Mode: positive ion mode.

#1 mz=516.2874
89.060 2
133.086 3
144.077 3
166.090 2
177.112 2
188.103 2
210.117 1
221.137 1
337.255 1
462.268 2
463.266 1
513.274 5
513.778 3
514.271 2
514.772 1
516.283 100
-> Small ions: 133.086 C6H13O3+, 89.060 C4H9O2+. Formula: undetermined. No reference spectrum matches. Retention time: 237 s.

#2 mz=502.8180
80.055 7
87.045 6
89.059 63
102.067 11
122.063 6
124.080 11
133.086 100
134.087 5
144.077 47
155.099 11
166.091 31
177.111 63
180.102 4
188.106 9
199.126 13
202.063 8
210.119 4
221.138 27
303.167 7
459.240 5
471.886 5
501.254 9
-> Small ions: 133.086 C6H13O3+, 89.059 C4H9O2+. Formula: undetermined. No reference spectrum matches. Retention time: 237 s.

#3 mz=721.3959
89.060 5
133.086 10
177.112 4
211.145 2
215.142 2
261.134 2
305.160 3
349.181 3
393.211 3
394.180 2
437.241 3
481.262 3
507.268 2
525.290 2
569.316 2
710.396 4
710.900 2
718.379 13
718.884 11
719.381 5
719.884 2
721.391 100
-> Small ions: 133.086 C6H13O3+, 89.060 C4H9O2+. Formula: undetermined. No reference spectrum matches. Retention time: 238 s.

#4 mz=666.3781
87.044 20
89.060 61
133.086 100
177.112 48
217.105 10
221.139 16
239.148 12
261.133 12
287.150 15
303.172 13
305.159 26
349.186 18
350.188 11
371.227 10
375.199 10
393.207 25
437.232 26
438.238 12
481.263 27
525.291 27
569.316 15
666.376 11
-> Small ions: 133.086 C6H13O3+, 87.044 C4H7O2+. Formula: undetermined. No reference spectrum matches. Retention time: 239 s.

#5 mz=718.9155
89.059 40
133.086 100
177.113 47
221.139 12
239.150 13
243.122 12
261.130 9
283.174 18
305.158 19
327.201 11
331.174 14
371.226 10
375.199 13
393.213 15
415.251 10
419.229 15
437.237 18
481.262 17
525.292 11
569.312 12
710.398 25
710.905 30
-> Small ions: 133.086 C6H13O3+, 89.059 C4H9O2+. Formula: undetermined. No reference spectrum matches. Retention time: 239 s.

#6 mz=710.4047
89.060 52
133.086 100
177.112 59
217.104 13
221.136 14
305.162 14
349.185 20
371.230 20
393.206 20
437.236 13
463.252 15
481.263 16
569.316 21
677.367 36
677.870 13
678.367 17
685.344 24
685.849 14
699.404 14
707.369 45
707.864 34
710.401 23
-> Small ions: 133.086 C6H13O3+, 89.060 C4H9O2+. Formula: undetermined. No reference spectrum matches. Retention time: 239 s.

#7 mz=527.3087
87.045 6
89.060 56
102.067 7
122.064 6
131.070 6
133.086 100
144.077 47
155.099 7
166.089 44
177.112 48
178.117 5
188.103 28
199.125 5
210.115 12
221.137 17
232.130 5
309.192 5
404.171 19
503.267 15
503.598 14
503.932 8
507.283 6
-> Small ions: 144.077 C5H10N3O2+, 133.086 C6H13O3+, 131.070 C6H11O3+, 89.060 C4H9O2+. Formula: undetermined. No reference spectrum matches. Retention time: 240 s.

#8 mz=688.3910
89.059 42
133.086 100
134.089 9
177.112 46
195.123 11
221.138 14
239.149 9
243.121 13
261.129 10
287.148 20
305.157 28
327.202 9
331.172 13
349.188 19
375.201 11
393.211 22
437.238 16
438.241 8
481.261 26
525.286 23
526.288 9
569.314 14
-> Small ions: 133.086 C6H13O3+, 89.059 C4H9O2+. Formula: undetermined. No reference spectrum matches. Retention time: 240 s.

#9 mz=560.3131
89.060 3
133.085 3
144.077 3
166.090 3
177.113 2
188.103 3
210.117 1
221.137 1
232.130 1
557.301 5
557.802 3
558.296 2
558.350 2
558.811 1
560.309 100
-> Small ions: 144.077 C5H10N3O2+, 133.085 C6H13O3+, 89.060 C4H9O2+. Formula: undetermined. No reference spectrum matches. Retention time: 241 s.

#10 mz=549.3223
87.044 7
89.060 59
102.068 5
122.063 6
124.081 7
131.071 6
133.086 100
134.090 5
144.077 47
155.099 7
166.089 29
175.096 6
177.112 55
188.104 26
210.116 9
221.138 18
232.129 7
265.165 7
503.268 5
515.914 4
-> Small ions: 144.077 C5H10N3O2+, 133.086 C6H13O3+, 89.060 C4H9O2+, 87.044 C4H7O2+. Formula: undetermined. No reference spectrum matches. Retention time: 242 s.

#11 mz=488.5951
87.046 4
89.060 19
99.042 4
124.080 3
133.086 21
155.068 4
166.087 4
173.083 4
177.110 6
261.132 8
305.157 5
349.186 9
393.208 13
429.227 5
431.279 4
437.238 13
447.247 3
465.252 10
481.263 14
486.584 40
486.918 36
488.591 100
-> Small ions: 133.086 C6H13O3+, 89.060 C4H9O2+. Formula: undetermined. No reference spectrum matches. Retention time: 242 s.

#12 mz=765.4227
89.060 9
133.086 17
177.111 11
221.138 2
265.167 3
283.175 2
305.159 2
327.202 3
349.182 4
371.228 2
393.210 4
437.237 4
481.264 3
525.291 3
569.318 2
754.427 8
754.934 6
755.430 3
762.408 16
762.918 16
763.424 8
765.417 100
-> Small ions: 133.086 C6H13O3+, 89.060 C4H9O2+. Formula: undetermined. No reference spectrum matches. Retention time: 242 s.

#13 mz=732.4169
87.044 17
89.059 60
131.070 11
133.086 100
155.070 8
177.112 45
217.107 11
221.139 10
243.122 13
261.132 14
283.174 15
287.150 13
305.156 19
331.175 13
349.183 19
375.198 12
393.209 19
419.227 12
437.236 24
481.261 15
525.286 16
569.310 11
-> Small ions: 155.070 C8H11O3+, 133.086 C6H13O3+, 131.070 C6H11O3+, 89.059 C4H9O2+, 87.044 C4H7O2+. Formula: undetermined. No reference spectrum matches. Retention time: 243 s.

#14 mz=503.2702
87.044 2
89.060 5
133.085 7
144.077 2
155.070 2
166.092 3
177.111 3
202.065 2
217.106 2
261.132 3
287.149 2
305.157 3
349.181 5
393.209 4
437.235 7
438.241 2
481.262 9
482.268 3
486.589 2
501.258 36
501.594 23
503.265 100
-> Small ions: 89.060 C4H9O2+, 87.044 C4H7O2+. Formula: undetermined. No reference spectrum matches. Retention time: 243 s.

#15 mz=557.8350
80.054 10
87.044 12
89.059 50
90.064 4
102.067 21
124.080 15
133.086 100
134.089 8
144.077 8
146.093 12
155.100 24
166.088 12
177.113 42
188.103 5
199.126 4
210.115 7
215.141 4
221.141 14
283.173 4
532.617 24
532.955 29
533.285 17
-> Small ions: 144.077 C5H10N3O2+, 133.086 C6H13O3+, 89.059 C4H9O2+, 87.044 C4H7O2+. Formula: undetermined. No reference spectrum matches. Retention time: 243 s.

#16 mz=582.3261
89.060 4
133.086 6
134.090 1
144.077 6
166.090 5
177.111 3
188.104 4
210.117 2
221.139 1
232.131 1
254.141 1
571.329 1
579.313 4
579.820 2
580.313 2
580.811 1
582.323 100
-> Small ions: 144.077 C5H10N3O2+, 133.086 C6H13O3+, 89.060 C4H9O2+. Formula: undetermined. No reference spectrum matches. Retention time: 244 s.

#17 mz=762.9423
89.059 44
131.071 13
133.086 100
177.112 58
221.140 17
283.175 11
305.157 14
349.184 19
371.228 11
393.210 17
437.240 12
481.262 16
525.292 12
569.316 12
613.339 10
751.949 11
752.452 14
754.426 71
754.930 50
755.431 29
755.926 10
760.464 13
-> Small ions: 133.086 C6H13O3+, 131.071 C6H11O3+, 89.059 C4H9O2+. Formula: undetermined. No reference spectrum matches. Retention time: 244 s.

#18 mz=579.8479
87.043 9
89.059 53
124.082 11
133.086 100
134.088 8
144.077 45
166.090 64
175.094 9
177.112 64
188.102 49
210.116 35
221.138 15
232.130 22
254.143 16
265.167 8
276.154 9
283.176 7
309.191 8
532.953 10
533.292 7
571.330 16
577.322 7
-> Small ions: 133.086 C6H13O3+, 89.059 C4H9O2+. Formula: undetermined. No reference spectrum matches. Retention time: 244 s.

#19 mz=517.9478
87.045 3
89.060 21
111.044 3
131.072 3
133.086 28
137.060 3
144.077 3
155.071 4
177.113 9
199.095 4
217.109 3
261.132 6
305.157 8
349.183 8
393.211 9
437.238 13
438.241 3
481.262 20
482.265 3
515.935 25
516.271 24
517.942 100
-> Small ions: 133.086 C6H13O3+, 111.044 C6H7O2+. Formula: undetermined. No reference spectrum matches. Retention time: 245 s.

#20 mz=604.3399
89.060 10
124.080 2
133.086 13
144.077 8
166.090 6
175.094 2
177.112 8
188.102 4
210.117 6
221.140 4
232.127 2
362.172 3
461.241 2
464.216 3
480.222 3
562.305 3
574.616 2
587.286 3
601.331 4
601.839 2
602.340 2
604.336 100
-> Small ions: 144.077 C5H10N3O2+, 133.086 C6H13O3+, 89.060 C4H9O2+. Formula: undetermined. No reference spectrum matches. Retention time: 247 s.

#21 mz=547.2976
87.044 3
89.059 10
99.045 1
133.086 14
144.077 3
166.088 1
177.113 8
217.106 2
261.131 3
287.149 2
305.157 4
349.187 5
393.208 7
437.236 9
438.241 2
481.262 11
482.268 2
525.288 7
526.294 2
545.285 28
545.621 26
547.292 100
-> Small ions: 133.086 C6H13O3+, 87.044 C4H7O2+. Formula: undetermined. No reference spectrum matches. Retention time: 248 s.

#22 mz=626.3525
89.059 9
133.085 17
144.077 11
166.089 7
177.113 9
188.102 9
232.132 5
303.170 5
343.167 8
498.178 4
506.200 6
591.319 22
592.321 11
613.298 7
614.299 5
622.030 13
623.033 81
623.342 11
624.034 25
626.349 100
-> Small ions: 144.077 C5H10N3O2+, 89.059 C4H9O2+. Formula: undetermined. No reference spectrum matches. Retention time: 249 s.

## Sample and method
Organism: Homo sapiens
MS platform: maXis
Preparation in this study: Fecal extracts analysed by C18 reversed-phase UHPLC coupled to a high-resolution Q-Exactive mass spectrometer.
Material: feces
Clinical group: Crohn's disease
Data set: IBD Severity Part 2 Human Samples
Keywords: Human, IBD, Fecal, Serum
